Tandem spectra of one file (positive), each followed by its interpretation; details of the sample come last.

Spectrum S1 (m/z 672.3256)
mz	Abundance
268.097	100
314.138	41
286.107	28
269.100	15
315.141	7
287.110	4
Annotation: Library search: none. Tentative formulas, best first: C32H50NO14+ (100% of fragment height). tR 280 s.

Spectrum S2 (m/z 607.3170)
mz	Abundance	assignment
278.190	100	C20H24N+
279.193	23
233.133	17	C18H17+
91.054	9	C7H7+
105.070	8	C8H9+
117.070	7	C9H9+
191.086	3
234.136	3
84.081	2
155.086	2
205.101	1
218.109	1
Annotation: Best ion formula, uncertain: C33H43N4O7+. This scan alone may not settle the call. tR 225 s.

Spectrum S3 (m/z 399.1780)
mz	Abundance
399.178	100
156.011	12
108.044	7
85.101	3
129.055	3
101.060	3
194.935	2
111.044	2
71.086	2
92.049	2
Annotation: Ion formula C21H28NaO6+; adduct and structure open. This ion alone may not settle the call. tR 206 s.

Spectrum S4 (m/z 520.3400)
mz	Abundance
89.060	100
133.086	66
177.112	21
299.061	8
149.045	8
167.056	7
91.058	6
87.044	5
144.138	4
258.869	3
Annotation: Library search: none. Tentative formulas, best first: C26H51NO7P+ (82% of fragment height). Low-mass fragments fit 89.060 C4H9O2+, 87.044 C4H7O2+. Often a marker: 89.060 (polyethylene glycol unit); isomers are possible. tR 143 s.

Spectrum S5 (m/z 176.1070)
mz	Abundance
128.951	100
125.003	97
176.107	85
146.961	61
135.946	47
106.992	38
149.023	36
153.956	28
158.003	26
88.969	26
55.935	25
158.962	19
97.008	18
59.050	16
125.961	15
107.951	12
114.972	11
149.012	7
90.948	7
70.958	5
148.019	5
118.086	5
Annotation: Best ion formula, uncertain: C11H14NO+. This ion alone may not settle the call. Some main peaks are unassigned, so the spectrum may be mixed. tR 60 s.

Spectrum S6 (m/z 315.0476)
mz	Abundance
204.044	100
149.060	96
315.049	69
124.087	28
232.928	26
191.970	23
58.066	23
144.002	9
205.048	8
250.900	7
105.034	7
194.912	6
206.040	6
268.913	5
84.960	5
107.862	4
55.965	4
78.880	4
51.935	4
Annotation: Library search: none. Tentative formulas, best first: C12H15N2O4S2+ (66% of fragment height). Low-mass fragments fit 58.066 C3H8N+. tR 178 s.

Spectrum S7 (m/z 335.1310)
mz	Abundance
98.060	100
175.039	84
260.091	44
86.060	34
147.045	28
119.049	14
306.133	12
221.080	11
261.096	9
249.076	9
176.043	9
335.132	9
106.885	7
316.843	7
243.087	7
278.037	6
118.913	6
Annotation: Best ion formula, uncertain: C17H20NO6+. What was isolated is the M+1 isotope of that ion. tR 167 s.

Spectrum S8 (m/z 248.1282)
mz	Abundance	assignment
248.128	100	precursor
161.096	73	C11H13O+ (C3H5NO2 lost)
124.087	23
150.067	14
160.125	7
84.960	7
118.078	7
192.910	6
220.905	4
162.043	4
210.922	4
197.105	4
198.028	4
105.070	3	C8H9+
92.869	3
136.105	3
57.071	3
57.041	3
Annotation: Best ion formula, uncertain: C14H18NO3+. tR 29 s.

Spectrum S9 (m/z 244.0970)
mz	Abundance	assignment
244.097	100	precursor
198.091	29	C13H12NO+ (CH2O2 lost)
226.085	18	C14H12NO2+ (H2O lost)
220.906	5
200.090	3
146.127	2
62.959	2
Annotation: C14H14NO3+; most likely C14H13NO3 as [M+H]+. No structure assigned. tR 54 s.

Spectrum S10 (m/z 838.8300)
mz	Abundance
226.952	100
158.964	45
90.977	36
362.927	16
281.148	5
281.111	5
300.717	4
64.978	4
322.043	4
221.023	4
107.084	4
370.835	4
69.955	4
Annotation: Probably not a sample metabolite as such: salt cluster ion, C12H8O20F6Na11+. This scan alone may not settle the call. tR 459 s.

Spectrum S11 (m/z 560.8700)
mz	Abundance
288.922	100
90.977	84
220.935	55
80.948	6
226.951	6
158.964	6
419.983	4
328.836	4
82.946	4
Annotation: Reads as inorganic or metal-containing ion. tR 16 s.

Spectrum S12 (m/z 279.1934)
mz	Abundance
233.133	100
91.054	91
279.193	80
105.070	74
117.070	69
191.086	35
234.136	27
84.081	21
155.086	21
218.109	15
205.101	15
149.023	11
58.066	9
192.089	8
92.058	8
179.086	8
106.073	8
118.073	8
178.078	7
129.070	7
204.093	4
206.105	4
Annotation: Best ion formula, uncertain: C20H24N+. What was isolated is the M+1 isotope of that ion. tR 234 s.

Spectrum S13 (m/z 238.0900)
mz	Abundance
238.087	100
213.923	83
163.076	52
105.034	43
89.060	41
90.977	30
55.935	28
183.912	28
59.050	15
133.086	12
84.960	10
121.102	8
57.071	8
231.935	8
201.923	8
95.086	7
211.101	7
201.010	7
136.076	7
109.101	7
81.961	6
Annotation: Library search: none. No formula scored well. Low-mass fragments fit 121.102 C9H13+, 95.086 C7H11+, 89.060 C4H9O2+, 59.050 C3H7O+, 57.071 C4H9+. Often a marker: 89.060 (polyethylene glycol unit); isomers are possible. tR 35 s.

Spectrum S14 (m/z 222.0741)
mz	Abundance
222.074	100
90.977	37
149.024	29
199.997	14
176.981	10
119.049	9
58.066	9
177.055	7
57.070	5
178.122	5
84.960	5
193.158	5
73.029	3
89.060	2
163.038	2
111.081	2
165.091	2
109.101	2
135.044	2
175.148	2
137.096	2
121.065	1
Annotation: Best ion formula, uncertain: C9H13NNaO4+. This ion alone may not settle the call. tR 40 s.

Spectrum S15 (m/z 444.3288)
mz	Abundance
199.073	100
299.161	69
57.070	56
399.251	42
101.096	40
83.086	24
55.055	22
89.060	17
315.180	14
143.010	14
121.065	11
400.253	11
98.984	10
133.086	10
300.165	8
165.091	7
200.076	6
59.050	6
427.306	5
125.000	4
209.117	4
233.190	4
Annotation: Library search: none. No formula scored well. Low-mass fragments fit 89.060 C4H9O2+, 83.086 C6H11+, 59.050 C3H7O+, 57.070 C4H9+, 55.055 C4H7+. Often a marker: 89.060 (polyethylene glycol unit); isomers are possible. tR 316 s.

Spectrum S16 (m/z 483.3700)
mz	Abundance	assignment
89.060	100
133.086	49
73.029	23	C3H5O2+
57.070	22	C4H9+
71.086	14	C5H11+
85.102	13	C6H13+
177.112	10
282.279	7
184.169	7
427.455	6
202.136	6
388.950	6
168.006	6
Annotation: Best ion formula, uncertain: C26H52NaO6+. tR 365 s.
Structure candidates for C26H52O6 [M+Na]+, most likely first: 2-(hydroxymethyl)-6-icosoxyoxane-3,4,5-triol, CCCCCCCCCCCCCCCCCCCCOC1OC(CO)C(O)C(O)C1O, p=0.11 | CC(C)CCCC(C)CCCC(C)CCCC(C)CCOC1OC(CO)C(O)C(O)C1O, p=0.03 | none of these, p=0.86

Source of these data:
Instrument: Q Exactive
Material: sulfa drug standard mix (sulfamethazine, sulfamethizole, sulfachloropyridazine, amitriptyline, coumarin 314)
Run type: standard
Study: ONR RatStudy
MassIVE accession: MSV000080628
